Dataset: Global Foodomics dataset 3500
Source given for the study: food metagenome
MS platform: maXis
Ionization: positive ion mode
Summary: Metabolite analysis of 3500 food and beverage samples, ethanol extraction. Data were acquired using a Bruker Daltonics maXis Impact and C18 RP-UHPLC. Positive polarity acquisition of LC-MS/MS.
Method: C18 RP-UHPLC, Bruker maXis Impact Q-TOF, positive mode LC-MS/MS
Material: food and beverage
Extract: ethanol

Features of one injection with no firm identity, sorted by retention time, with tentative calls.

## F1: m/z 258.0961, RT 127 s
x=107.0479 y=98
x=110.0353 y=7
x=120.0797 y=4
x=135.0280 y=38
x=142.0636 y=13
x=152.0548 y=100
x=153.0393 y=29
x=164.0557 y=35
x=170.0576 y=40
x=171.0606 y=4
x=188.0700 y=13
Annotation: [M+H]+ of C12H11N5O2; a weak lead is 2-[(4-hydroxyphenyl)methylamino]-1,7-dihydropurin-6-one, O=c1[nH]c(NCc2ccc(O)cc2)nc2nc[nH]c12 or something close to it. Likely class: Imidazopyrimidines.
Chance of each structure for C12H11N5O2 [M+H]+: 2-[(4-hydroxyphenyl)methylamino]-1,7-dihydropurin-6-one, O=c1[nH]c(NCc2ccc(O)cc2)nc2nc[nH]c12: 29%; other: 71%
Peak formulas, by exact mass: m/z 107.0479 C7H7O+; m/z 135.0280 C5H3N4O+; m/z 142.0636 C10H8N+; m/z 152.0548 C5H6N5O+; m/z 153.0393 C5H5N4O2+; m/z 164.0557 C6H6N5O+ (C6H6O lost)

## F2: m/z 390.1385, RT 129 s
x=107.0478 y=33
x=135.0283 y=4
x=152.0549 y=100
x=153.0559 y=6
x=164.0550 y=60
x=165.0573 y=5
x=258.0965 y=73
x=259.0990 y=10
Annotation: [M+H]+ of C17H19N5O6; best candidate, uncertain: O=c1[nH]c(NCc2ccc(O)cc2)nc2c1ncn2C1OC(CO)C(O)C1O.
Chance of each structure for C17H19N5O6 [M+H]+: O=c1[nH]c(NCc2ccc(O)cc2)nc2c1ncn2C1OC(CO)C(O)C1O: 68%; other: 32%
Peak formulas, by exact mass: m/z 107.0478 C7H7O+; m/z 258.0965 C12H12N5O2+

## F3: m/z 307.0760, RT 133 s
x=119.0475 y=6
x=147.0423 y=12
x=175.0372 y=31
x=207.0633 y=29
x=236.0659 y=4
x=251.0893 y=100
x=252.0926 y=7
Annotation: Tentative formulas, best first: C13H16NaO7+ (score 0.10, explains 85%).

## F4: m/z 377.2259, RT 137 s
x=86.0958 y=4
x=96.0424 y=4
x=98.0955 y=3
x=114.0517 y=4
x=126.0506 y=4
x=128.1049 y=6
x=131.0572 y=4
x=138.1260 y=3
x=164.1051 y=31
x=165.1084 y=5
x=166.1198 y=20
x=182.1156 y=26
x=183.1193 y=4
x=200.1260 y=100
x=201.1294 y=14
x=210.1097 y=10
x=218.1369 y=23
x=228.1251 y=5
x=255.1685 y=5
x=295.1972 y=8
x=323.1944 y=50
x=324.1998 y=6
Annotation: C17H33N2O7+; most likely C17H32N2O7 as [M+H]+. No structure assigned.
Peak formulas, by exact mass: m/z 86.0958 C5H12N+; m/z 128.1049 C7H14NO+; m/z 164.1051 C10H14NO+; m/z 182.1156 C10H16NO2+; m/z 200.1260 C10H18NO3+; m/z 218.1369 C10H20NO4+; m/z 255.1685 C13H23N2O3+; m/z 323.1944 C17H27N2O4+ (3 H2O lost)

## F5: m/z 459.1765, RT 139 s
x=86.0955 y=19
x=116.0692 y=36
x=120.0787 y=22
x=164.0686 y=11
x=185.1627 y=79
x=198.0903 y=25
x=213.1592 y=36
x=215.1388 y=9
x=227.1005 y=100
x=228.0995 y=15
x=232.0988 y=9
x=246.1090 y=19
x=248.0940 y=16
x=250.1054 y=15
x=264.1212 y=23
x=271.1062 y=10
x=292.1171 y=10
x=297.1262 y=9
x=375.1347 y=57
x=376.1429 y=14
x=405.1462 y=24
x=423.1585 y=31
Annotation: Losses from the precursor: 3 H2O to 405.1462. Fragments with one fitting formula: 116.0692 C5H10NO2+, 86.0955 C5H12N+. Often a marker: 86.0955 (leucine or isoleucine immonium); isomers are possible.

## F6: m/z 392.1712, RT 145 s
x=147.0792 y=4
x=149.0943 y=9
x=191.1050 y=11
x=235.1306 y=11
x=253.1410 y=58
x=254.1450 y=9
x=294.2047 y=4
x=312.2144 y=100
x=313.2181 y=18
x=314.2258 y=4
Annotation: Losses from the precursor: SO3 to 312.2144. Tentative formulas, best first: C17H30NO7S+ (score 0.17, explains 78%).

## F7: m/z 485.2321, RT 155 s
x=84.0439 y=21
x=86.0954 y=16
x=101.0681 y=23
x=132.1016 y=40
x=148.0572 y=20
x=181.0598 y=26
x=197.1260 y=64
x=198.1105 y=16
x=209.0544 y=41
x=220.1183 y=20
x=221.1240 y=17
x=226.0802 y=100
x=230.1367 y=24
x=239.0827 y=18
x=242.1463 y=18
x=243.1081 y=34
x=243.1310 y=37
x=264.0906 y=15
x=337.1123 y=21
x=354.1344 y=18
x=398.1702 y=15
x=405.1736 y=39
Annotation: Ion formula probably C20H33N6O8+. This spectrum alone may not be enough to confirm it.
Peak formulas, by exact mass: m/z 84.0439 C4H6NO+; m/z 86.0954 C5H12N+; m/z 132.1016 C6H14NO2+; m/z 181.0598 C8H9N2O3+; m/z 197.1260 C10H17N2O2+; m/z 198.1105 C10H16NO3+; m/z 220.1183 C10H14N5O+; m/z 221.1240 C7H17N4O4+; m/z 226.0802 C9H12N3O4+; m/z 243.1081 C9H15N4O4+; m/z 264.0906 C7H14N5O6+; m/z 337.1123 C14H17N4O6+; m/z 405.1736 C19H25N4O6+ (CH8N2O2 lost)

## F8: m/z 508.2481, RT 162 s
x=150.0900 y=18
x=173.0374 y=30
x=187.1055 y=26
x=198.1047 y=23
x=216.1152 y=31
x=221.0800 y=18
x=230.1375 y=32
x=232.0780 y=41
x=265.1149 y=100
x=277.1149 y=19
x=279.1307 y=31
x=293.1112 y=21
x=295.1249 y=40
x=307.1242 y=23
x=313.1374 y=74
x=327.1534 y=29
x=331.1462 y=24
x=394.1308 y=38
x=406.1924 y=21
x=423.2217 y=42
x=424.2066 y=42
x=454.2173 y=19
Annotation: Losses from the precursor: 3 H2O to 454.2173.

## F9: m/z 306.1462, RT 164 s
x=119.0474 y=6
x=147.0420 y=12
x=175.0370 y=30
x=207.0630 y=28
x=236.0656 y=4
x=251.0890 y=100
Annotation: Tentative formulas, best first: C13H25NO5P+ (score 0.18, explains 97%).

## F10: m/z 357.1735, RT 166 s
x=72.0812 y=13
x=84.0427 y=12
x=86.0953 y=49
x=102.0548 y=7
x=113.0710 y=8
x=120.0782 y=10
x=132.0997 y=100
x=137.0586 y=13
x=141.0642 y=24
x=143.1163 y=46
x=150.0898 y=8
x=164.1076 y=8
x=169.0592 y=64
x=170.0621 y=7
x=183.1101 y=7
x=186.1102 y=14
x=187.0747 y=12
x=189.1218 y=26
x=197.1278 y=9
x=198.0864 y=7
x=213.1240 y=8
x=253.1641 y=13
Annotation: C15H25N4O6+; most likely C15H24N4O6 as [M+H]+. No structure assigned.
Peak formulas, by exact mass: m/z 72.0812 C4H10N+; m/z 86.0953 C5H12N+; m/z 102.0548 C4H8NO2+; m/z 113.0710 C5H9N2O+; m/z 137.0586 C8H9O2+; m/z 141.0642 C6H9N2O2+; m/z 143.1163 C7H15N2O+; m/z 150.0898 C9H12NO+; m/z 169.0592 C7H9N2O3+; m/z 183.1101 C9H15N2O2+; m/z 186.1102 C9H16NO3+; m/z 187.0747 C12H11O2+; m/z 189.1218 C8H17N2O3+; m/z 197.1278 C10H17N2O2+; m/z 198.0864 C8H12N3O3+

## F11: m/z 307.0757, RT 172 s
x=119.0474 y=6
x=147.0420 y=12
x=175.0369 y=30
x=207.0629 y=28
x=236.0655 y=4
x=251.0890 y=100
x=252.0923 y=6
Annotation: Tentative formulas, best first: C13H16NaO7+ (score 0.08, explains 85%).

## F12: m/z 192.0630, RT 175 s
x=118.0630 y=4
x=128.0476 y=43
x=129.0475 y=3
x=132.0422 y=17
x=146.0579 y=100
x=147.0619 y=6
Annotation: Likely (2-oxo-2,3-dihydro-1H-indol-3-yl)acetic acid, O=C(O)CC1C(O)=Nc2ccccc21 (C10H9NO3, [M+H]+). Likely class: Indoles and derivatives.
Chance of each structure for C10H9NO3 [M+H]+: (2-oxo-2,3-dihydro-1H-indol-3-yl)acetic acid, O=C(O)CC1C(O)=Nc2ccccc21: 88%; other: 12%
Peak formulas, by exact mass: m/z 128.0476 C9H6N+ (CH2O2 + H2O lost); m/z 132.0422 C8H6NO+ (piece *C1C(O)=Nc2ccccc21); m/z 146.0579 C9H8NO+ (CH2O2 lost)

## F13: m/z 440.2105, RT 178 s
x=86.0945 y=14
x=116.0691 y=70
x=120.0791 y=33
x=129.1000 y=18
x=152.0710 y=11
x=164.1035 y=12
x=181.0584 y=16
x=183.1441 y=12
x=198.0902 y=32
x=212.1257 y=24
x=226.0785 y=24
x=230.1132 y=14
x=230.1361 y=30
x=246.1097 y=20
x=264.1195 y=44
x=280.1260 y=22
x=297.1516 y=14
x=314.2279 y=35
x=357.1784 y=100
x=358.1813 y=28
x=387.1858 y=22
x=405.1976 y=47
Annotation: Fragments with one fitting formula: 116.0691 C5H10NO2+, 86.0945 C5H12N+.

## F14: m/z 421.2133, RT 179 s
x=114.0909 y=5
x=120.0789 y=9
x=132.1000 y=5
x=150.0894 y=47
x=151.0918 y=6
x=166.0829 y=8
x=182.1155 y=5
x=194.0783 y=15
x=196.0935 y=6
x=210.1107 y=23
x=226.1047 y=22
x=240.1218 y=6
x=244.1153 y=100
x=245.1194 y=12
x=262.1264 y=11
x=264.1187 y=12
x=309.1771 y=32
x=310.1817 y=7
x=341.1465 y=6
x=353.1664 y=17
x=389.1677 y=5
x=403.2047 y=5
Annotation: C18H33N2O9+; most likely C18H32N2O9 as [M+H]+. No structure assigned.
Peak formulas, by exact mass: m/z 114.0909 C6H12NO+; m/z 120.0789 C8H10N+; m/z 132.1000 C6H14NO2+; m/z 150.0894 C9H12NO+; m/z 182.1155 C10H16NO2+; m/z 194.0783 C10H12NO3+; m/z 210.1107 C11H16NO3+; m/z 226.1047 C11H16NO4+; m/z 240.1218 C12H18NO4+; m/z 244.1153 C11H18NO5+; m/z 262.1264 C11H20NO6+; m/z 309.1771 C16H25N2O4+; m/z 353.1664 C17H25N2O6+ (CH8O3 lost); m/z 403.2047 C18H31N2O8+ (H2O lost)

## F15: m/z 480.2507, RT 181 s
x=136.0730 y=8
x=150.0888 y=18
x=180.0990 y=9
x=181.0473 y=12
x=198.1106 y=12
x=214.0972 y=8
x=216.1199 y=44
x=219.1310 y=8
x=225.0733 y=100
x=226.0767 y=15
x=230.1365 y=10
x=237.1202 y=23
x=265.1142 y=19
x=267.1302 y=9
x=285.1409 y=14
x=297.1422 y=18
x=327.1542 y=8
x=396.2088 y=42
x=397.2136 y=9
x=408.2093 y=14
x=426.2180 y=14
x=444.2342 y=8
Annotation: Losses from the precursor: 3 H2O to 426.2180.

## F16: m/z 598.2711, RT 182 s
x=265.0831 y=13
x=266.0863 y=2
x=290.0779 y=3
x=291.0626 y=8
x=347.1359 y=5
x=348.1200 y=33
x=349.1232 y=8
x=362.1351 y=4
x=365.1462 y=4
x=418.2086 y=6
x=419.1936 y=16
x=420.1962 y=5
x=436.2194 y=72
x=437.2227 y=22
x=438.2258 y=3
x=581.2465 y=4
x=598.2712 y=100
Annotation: [M+H]+ of C31H39N3O9; a weak lead is O=C1C=Cc2ccc(OC3OC(CO)C(O)C(O)C3O)c(c2)Oc2ccc(cc2)C=CC(=O)NCCCNCCCCN1 or something close to it. Likely class: Organooxygen compounds.
Chance of each structure for C31H39N3O9 [M+H]+: O=C1C=Cc2ccc(OC3OC(CO)C(O)C(O)C3O)c(c2)Oc2ccc(cc2)C=CC(=O)NCCCNCCCCN1: 28%; O=C1C=Cc2ccc(cc2)Oc2cc(ccc2OC2OC(CO)C(O)C(O)C2O)C=CC(=O)NCCCNCCCCN1 (in silico): 6%; other: 66%
Peak formulas, by exact mass: m/z 265.0831 C17H13O3+; m/z 291.0626 C18H11O4+; m/z 347.1359 C21H19N2O3+; m/z 348.1200 C21H18NO4+; m/z 362.1351 C22H20NO4+; m/z 365.1462 C21H21N2O4+; m/z 418.2086 C25H28N3O3+; m/z 419.1936 C25H27N2O4+; m/z 436.2194 C25H30N3O4+; m/z 581.2465 C31H37N2O9+ (NH3 lost); m/z 598.2712 C31H40N3O9+ precursor

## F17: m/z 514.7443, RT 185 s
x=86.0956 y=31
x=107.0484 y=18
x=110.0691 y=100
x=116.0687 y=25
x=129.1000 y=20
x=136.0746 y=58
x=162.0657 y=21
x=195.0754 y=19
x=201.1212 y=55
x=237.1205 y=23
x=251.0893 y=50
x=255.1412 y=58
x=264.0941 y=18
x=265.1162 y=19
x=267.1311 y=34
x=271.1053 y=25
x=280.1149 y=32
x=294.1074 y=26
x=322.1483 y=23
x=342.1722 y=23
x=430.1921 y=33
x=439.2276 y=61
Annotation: Fragments with one fitting formula: 116.0687 C5H10NO2+, 86.0956 C5H12N+. Often a marker: 86.0956 (leucine or isoleucine immonium); isomers are possible.

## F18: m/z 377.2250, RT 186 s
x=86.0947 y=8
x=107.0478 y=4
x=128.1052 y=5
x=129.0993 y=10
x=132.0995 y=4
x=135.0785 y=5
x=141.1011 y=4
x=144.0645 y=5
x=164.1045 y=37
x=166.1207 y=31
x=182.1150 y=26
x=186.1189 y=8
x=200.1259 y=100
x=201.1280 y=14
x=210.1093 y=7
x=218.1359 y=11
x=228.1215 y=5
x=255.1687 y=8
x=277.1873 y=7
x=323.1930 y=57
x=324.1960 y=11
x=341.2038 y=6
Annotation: C17H33N2O7+; most likely C17H32N2O7 as [M+H]+. No structure assigned.
Peak formulas, by exact mass: m/z 86.0947 C5H12N+; m/z 128.1052 C7H14NO+; m/z 135.0785 C9H11O+; m/z 141.1011 C7H13N2O+; m/z 144.0645 C6H10NO3+; m/z 164.1045 C10H14NO+; m/z 166.1207 C10H16NO+; m/z 182.1150 C10H16NO2+; m/z 200.1259 C10H18NO3+; m/z 218.1359 C10H20NO4+; m/z 228.1215 C11H18NO4+; m/z 255.1687 C13H23N2O3+; m/z 277.1873 C16H25N2O2+; m/z 323.1930 C17H27N2O4+ (3 H2O lost); m/z 341.2038 C17H29N2O5+ (2 H2O lost)

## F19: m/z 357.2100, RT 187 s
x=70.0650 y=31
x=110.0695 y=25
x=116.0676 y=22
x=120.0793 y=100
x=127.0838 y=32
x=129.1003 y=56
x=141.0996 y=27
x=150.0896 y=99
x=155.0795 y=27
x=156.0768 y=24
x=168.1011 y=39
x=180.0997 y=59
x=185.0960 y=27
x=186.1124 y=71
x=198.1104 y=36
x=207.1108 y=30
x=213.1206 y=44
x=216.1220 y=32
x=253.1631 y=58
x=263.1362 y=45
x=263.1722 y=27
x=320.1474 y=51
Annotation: Ion formula probably C16H29N4O5+. This spectrum alone may not be enough to confirm it.
Chance of each structure for C16H28N4O5 [M+H]+: Gln-Pro-Ile, CCC(C)C(NC(=O)C1CCCN1C(=O)C(N)CCC(N)=O)C(=O)O: 11%; other: 89%
Peak formulas, by exact mass: m/z 70.0650 C4H8N+; m/z 110.0695 C5H8N3+; m/z 120.0793 C8H10N+; m/z 129.1003 C6H13N2O+; m/z 150.0896 C9H12NO+; m/z 155.0795 C7H11N2O2+; m/z 168.1011 C9H14NO2+; m/z 180.0997 C10H14NO2+; m/z 185.0960 C13H13O+; m/z 186.1124 C9H16NO3+; m/z 198.1104 C10H16NO3+; m/z 207.1108 C11H15N2O2+; m/z 213.1206 C10H17N2O3+; m/z 216.1220 C10H18NO4+; m/z 253.1631 C12H21N4O2+; m/z 263.1362 C14H19N2O3+ (C2H10N2O2 lost); m/z 263.1722 C15H23N2O2+ (CH6N2O3 lost)

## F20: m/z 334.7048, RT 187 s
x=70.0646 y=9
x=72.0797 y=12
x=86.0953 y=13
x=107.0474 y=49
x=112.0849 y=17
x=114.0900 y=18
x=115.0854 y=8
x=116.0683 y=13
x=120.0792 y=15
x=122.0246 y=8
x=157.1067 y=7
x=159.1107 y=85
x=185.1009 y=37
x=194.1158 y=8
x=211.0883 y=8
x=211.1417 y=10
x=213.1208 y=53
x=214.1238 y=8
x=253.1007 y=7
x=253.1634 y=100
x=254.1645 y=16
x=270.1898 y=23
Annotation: Fragments with one fitting formula: 115.0854 C5H11N2O+, 86.0953 C5H12N+, 72.0797 C4H10N+, 70.0646 C4H8N+.

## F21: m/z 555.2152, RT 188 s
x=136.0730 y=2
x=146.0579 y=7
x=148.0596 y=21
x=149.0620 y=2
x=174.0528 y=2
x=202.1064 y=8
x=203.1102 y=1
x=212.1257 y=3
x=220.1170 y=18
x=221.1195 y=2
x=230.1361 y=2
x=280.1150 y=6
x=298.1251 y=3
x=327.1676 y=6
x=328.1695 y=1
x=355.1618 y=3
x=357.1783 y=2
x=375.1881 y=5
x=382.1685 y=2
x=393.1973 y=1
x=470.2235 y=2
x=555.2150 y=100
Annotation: Tentative formulas, best first: C25H35N2O12+ (score 0.09, explains 97%).

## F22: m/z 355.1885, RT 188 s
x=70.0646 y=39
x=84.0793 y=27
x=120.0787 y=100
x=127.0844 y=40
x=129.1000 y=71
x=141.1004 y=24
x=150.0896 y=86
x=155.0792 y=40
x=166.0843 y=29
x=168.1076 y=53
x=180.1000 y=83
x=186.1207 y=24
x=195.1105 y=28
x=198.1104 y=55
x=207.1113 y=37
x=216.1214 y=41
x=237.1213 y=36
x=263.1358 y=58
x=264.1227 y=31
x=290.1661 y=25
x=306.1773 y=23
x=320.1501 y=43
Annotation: Losses from the precursor: H2O + NH3 to 320.1501. Fragments with one fitting formula: 84.0793 C5H10N+, 70.0646 C4H8N+. Often a marker: 84.0793 (lysine or pipecolate immonium), 70.0646 (proline immonium); isomers are possible.
